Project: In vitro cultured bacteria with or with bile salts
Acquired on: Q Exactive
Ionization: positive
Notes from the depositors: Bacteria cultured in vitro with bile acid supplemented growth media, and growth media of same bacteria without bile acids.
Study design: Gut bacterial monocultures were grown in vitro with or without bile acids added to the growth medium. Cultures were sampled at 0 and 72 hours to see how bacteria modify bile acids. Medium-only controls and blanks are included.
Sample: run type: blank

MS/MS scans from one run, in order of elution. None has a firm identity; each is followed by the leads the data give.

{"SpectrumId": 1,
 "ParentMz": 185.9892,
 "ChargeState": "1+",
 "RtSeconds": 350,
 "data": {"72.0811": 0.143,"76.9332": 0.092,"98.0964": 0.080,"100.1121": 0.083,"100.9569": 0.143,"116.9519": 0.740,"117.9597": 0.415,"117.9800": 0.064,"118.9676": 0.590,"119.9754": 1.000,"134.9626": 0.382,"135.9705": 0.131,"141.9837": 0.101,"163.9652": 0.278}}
Reads as inorganic or metal-containing ion.

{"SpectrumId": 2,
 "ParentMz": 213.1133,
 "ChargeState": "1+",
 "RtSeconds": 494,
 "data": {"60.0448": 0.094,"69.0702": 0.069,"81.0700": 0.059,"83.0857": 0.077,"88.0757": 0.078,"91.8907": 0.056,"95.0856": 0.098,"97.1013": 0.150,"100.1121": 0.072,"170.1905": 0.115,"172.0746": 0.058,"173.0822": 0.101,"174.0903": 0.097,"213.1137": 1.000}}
Best ion formula, uncertain: C12H13N4+. Another ion of the same compound would help confirm this.

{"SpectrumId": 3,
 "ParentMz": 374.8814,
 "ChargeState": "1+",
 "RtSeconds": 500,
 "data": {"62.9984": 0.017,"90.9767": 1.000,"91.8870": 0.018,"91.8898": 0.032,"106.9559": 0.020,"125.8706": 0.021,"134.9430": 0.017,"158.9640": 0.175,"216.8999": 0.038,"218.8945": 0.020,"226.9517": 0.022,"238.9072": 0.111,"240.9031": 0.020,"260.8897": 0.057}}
Reads as inorganic or metal-containing ion.

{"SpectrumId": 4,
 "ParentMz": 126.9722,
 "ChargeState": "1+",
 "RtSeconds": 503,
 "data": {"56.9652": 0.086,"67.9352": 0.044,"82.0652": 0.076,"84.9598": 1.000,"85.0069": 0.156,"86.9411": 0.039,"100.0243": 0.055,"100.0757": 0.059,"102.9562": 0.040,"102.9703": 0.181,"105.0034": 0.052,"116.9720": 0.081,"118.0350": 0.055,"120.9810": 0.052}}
Reads as inorganic or metal-containing ion.
